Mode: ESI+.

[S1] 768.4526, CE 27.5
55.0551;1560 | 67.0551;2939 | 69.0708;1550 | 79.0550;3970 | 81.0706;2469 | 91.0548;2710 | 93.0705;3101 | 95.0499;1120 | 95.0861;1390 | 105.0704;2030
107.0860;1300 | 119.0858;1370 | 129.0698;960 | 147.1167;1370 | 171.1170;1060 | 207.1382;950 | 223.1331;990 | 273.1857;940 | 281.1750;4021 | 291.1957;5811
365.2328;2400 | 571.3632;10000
Ion C40H66NO13+, likely [M+NH4]+ of C40H62O13; structure open.
Fragment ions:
571.3632 = C34H51O7+
365.2328 = C21H33O5+
291.1957 = C18H27O3+
281.1750 = C16H25O4+
273.1857 = C18H25O2+
223.1331 = C13H19O3+
207.1382 = C13H19O2+
171.1170 = C13H15+
147.1167 = C11H15+
129.0698 = C10H9+
119.0858 = C9H11+
107.0860 = C8H11+
105.0704 = C8H9+
95.0861 = C7H11+
95.0499 = C6H7O+
93.0705 = C7H9+
91.0548 = C7H7+
81.0706 = C6H9+
79.0550 = C6H7+
69.0708 = C5H9+
67.0551 = C5H7+
55.0551 = C4H7+

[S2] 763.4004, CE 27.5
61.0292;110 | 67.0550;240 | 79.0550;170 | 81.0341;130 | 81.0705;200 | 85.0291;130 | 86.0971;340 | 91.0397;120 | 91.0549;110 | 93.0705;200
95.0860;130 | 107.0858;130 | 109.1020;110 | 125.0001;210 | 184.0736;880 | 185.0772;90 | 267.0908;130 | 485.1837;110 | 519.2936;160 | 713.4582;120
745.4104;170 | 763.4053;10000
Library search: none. No confident formula. Fragments with one fitting formula: 109.1020 C8H13+, 107.0858 C8H11+, 95.0860 C7H11+, 93.0705 C7H9+, 91.0549 C7H7+, 91.0397 C3H7O3+, 86.0971 C5H12N+, 85.0291 C4H5O2+, 81.0705 C6H9+, 81.0341 C5H5O+, 79.0550 C6H7+, 67.0550 C5H7+, 61.0292 C2H5O2+.

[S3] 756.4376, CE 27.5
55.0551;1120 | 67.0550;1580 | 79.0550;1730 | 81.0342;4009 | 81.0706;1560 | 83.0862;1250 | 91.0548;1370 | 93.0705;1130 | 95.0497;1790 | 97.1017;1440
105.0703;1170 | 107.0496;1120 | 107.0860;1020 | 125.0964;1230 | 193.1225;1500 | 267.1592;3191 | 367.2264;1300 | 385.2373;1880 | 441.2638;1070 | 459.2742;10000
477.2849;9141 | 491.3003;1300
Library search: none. No confident formula. Fragments with one fitting formula: 125.0964 C8H13O+, 107.0860 C8H11+, 107.0496 C7H7O+, 105.0703 C8H9+, 97.1017 C7H13+, 95.0497 C6H7O+, 93.0705 C7H9+, 91.0548 C7H7+, 83.0862 C6H11+, 81.0706 C6H9+, 81.0342 C5H5O+, 79.0550 C6H7+, 67.0550 C5H7+.

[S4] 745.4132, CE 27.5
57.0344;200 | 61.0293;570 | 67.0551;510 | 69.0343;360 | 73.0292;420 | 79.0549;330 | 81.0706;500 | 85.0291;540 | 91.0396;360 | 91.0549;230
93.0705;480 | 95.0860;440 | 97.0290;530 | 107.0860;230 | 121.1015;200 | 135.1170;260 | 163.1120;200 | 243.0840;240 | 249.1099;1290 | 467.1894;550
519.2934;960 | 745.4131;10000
Ion C39H62NaO12+, likely [M+Na]+ of C39H62O12; structure open.
Fragment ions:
745.4131 = C39H62NaO12+ precursor
519.2934 = C27H44NaO8+
467.1894 = C21H32NaO10+
249.1099 = C12H18NaO4+
243.0840 = C9H16NaO6+
163.1120 = C11H15O+
135.1170 = C10H15+
121.1015 = C9H13+
107.0860 = C8H11+
97.0290 = C5H5O2+
95.0860 = C7H11+
93.0705 = C7H9+
91.0549 = C7H7+
91.0396 = C3H7O3+
85.0291 = C4H5O2+
81.0706 = C6H9+
79.0549 = C6H7+
73.0292 = C3H5O2+
69.0343 = C4H5O+
67.0551 = C5H7+
61.0293 = C2H5O2+
57.0344 = C3H5O+

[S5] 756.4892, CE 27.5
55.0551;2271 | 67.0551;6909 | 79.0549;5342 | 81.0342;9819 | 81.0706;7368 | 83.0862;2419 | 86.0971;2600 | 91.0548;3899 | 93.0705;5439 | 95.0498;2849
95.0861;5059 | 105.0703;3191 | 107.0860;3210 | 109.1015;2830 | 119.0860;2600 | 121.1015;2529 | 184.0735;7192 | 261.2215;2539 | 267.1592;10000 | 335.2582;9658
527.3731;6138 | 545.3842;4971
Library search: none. Candidate ion formulas, none certain: C40H70NO12+ (score 0.74, explains 94%). Under C40H70NO12+: main product ions: 545.3842 C33H53O6+, 335.2582 C21H35O3+, 267.1592 C15H23O4+, 261.2215 C18H29O+, 121.1015 C9H13+, 119.0860 C9H11+, 109.1015 C8H13+, 107.0860 C8H11+, 105.0703 C8H9+, 95.0861 C7H11+, 95.0498 C6H7O+, 93.0705 C7H9+, 91.0548 C7H7+, 86.0971 C5H12N+, 83.0862 C6H11+, 81.0706 C6H9+, 81.0342 C5H5O+, 79.0549 C6H7+, 67.0551 C5H7+, 55.0551 C4H7+.

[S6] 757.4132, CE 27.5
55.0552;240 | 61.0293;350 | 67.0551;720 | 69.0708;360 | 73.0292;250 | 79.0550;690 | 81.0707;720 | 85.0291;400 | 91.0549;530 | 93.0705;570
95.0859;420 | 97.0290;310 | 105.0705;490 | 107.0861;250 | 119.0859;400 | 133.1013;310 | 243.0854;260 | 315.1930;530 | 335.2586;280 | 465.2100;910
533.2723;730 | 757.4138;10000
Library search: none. Candidate ion formulas, none certain: C40H62NaO12+ (score 0.20, explains 91%). Fragments with one fitting formula: 133.1013 C10H13+, 119.0859 C9H11+, 107.0861 C8H11+, 105.0705 C8H9+, 97.0290 C5H5O2+, 95.0859 C7H11+, 93.0705 C7H9+, 91.0549 C7H7+, 85.0291 C4H5O2+, 81.0707 C6H9+, 79.0550 C6H7+, 73.0292 C3H5O2+, 67.0551 C5H7+. Commonly read as 91.0549 (benzyl or tropylium), though other structures fit.

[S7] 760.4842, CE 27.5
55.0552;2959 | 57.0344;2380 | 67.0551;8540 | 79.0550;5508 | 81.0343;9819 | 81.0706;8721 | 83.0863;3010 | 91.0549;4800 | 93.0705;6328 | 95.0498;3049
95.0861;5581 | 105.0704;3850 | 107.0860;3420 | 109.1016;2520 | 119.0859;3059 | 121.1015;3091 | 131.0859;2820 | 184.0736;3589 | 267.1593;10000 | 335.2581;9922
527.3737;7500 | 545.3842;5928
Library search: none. No confident formula. Fragments with one fitting formula: 131.0859 C10H11+, 121.1015 C9H13+, 119.0859 C9H11+, 109.1016 C8H13+, 107.0860 C8H11+, 105.0704 C8H9+, 95.0861 C7H11+, 95.0498 C6H7O+, 93.0705 C7H9+, 91.0549 C7H7+, 83.0863 C6H11+, 81.0706 C6H9+, 81.0343 C5H5O+, 79.0550 C6H7+, 67.0551 C5H7+. Commonly read as 91.0549 (benzyl or tropylium), though other structures fit.

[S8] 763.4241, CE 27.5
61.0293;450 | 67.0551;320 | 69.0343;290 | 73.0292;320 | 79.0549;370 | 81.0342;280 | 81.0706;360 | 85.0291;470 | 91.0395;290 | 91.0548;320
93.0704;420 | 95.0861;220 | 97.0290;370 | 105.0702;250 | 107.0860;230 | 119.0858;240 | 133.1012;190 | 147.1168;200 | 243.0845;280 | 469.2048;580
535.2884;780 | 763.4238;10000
Tentative composition C39H64NaO13+.
Fragment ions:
763.4238 = C39H64NaO13+ precursor
535.2884 = C27H44NaO9+
469.2048 = C21H34NaO10+
243.0845 = C9H16NaO6+
147.1168 = C11H15+
133.1012 = C10H13+
119.0858 = C9H11+
107.0860 = C8H11+
105.0702 = C8H9+
97.0290 = C5H5O2+
95.0861 = C7H11+
93.0704 = C7H9+
91.0548 = C7H7+
91.0395 = C3H7O3+
85.0291 = C4H5O2+
81.0706 = C6H9+
81.0342 = C5H5O+
79.0549 = C6H7+
73.0292 = C3H5O2+
69.0343 = C4H5O+
67.0551 = C5H7+
61.0293 = C2H5O2+

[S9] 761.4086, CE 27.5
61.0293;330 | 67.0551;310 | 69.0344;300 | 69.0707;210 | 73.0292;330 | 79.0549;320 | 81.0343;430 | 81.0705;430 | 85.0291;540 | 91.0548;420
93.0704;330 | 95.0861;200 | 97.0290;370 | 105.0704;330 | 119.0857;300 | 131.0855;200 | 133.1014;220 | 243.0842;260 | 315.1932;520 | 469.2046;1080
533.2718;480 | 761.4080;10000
Tentative composition C39H62NaO13+.
Fragment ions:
761.4080 = C39H62NaO13+ precursor
533.2718 = C27H42NaO9+
469.2046 = C21H34NaO10+
315.1932 = C18H28NaO3+
243.0842 = C9H16NaO6+
133.1014 = C10H13+
131.0855 = C10H11+
119.0857 = C9H11+
105.0704 = C8H9+
97.0290 = C5H5O2+
95.0861 = C7H11+
93.0704 = C7H9+
91.0548 = C7H7+
85.0291 = C4H5O2+
81.0705 = C6H9+
81.0343 = C5H5O+
79.0549 = C6H7+
73.0292 = C3H5O2+
69.0707 = C5H9+
69.0344 = C4H5O+
67.0551 = C5H7+
61.0293 = C2H5O2+

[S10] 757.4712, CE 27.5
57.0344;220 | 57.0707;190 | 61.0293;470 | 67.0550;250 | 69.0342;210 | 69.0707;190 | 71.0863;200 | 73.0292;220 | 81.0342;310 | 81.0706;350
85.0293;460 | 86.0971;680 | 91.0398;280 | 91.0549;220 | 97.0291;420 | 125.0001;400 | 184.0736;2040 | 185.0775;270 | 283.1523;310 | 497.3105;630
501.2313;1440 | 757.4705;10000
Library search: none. No confident formula. Fragments with one fitting formula: 97.0291 C5H5O2+, 91.0549 C7H7+, 91.0398 C3H7O3+, 86.0971 C5H12N+, 85.0293 C4H5O2+, 81.0706 C6H9+, 81.0342 C5H5O+, 73.0292 C3H5O2+, 71.0863 C5H11+, 69.0707 C5H9+, 69.0342 C4H5O+, 67.0550 C5H7+, 61.0293 C2H5O2+, 57.0707 C4H9+.

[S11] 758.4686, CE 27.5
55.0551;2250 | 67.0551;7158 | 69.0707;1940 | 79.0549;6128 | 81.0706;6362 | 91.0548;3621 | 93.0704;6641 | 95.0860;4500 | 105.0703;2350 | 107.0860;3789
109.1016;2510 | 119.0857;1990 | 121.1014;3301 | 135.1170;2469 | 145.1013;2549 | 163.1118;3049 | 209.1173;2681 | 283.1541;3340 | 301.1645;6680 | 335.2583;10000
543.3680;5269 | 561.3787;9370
Ion C39H68NO13+, likely [M+NH4]+ of C39H64O13; structure open.
Fragment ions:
561.3787 = C33H53O7+
335.2583 = C21H35O3+
301.1645 = C15H25O6+
283.1541 = C15H23O5+
209.1173 = C12H17O3+
163.1118 = C11H15O+
145.1013 = C11H13+
135.1170 = C10H15+
121.1014 = C9H13+
119.0857 = C9H11+
109.1016 = C8H13+
107.0860 = C8H11+
105.0703 = C8H9+
95.0860 = C7H11+
93.0704 = C7H9+
91.0548 = C7H7+
81.0706 = C6H9+
79.0549 = C6H7+
69.0707 = C5H9+
67.0551 = C5H7+
55.0551 = C4H7+

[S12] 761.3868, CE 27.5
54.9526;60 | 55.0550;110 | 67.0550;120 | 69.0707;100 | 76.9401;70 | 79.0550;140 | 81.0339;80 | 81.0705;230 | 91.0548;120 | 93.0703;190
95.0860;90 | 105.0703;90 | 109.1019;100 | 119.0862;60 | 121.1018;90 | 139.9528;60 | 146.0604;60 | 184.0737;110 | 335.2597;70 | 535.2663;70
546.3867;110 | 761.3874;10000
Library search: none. No confident formula. Fragments with one fitting formula: 121.1018 C9H13+, 119.0862 C9H11+, 109.1019 C8H13+, 105.0703 C8H9+, 95.0860 C7H11+, 93.0703 C7H9+, 91.0548 C7H7+, 81.0705 C6H9+, 81.0339 C5H5O+, 79.0550 C6H7+, 69.0707 C5H9+, 67.0550 C5H7+, 55.0550 C4H7+. Commonly read as 91.0548 (benzyl or tropylium), though other structures fit.

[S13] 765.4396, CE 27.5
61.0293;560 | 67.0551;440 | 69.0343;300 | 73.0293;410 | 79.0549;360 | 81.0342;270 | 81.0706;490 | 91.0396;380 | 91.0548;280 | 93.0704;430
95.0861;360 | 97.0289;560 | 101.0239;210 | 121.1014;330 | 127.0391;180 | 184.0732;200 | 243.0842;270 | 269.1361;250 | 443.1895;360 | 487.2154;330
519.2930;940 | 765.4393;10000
Ion C39H66NaO13+, likely [M+Na]+ of C39H66O13; structure open.
Fragment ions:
765.4393 = C39H66NaO13+ precursor
519.2930 = C27H44NaO8+
487.2154 = C21H36NaO11+
443.1895 = C19H32NaO10+
269.1361 = C12H22NaO5+
243.0842 = C9H16NaO6+
184.0732 = C9H12O4+•
127.0391 = C6H7O3+
121.1014 = C9H13+
101.0239 = C4H5O3+
97.0289 = C5H5O2+
95.0861 = C7H11+
93.0704 = C7H9+
91.0548 = C7H7+
91.0396 = C3H7O3+
81.0706 = C6H9+
81.0342 = C5H5O+
79.0549 = C6H7+
73.0293 = C3H5O2+
69.0343 = C4H5O+
67.0551 = C5H7+
61.0293 = C2H5O2+

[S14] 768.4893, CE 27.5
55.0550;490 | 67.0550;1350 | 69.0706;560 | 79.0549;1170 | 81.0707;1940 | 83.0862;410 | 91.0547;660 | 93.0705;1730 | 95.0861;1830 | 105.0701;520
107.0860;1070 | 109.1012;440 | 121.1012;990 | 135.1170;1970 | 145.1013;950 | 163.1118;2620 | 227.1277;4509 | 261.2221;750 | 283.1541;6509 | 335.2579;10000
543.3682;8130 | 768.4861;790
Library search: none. No confident formula. Fragments with one fitting formula: 145.1013 C11H13+, 135.1170 C10H15+, 121.1012 C9H13+, 107.0860 C8H11+, 105.0701 C8H9+, 95.0861 C7H11+, 93.0705 C7H9+, 91.0547 C7H7+, 81.0707 C6H9+, 79.0549 C6H7+, 69.0706 C5H9+, 67.0550 C5H7+.

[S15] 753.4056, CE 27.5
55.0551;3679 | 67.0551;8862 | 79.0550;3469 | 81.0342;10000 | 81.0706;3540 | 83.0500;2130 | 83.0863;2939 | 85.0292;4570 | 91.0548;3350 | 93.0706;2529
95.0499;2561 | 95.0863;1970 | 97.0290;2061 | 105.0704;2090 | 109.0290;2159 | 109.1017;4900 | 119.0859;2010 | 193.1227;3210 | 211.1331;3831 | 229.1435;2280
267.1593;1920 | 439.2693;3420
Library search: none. Candidate ion formulas, none certain: C39H61O14+ (score 0.64, explains 95%). If right, neutral C39H60O14, [M+H]+. Under C39H61O14+: peaks explained: 439.2693 C24H39O7+, 267.1593 C15H23O4+, 229.1435 C12H21O4+, 211.1331 C12H19O3+, 193.1227 C12H17O2+, 119.0859 C9H11+, 109.1017 C8H13+, 109.0290 C6H5O2+, 105.0704 C8H9+, 97.0290 C5H5O2+, 95.0863 C7H11+, 95.0499 C6H7O+, 93.0706 C7H9+, 91.0548 C7H7+, 85.0292 C4H5O2+, 83.0863 C6H11+, 83.0500 C5H7O+, 81.0706 C6H9+, 81.0342 C5H5O+, 79.0550 C6H7+, 67.0551 C5H7+, 55.0551 C4H7+.

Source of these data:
Source given for the study: Salix chienii
Instrument: Q Exactive
Dataset: Reference metabolome of Salix chienii, several tissues, redundant spectra removed
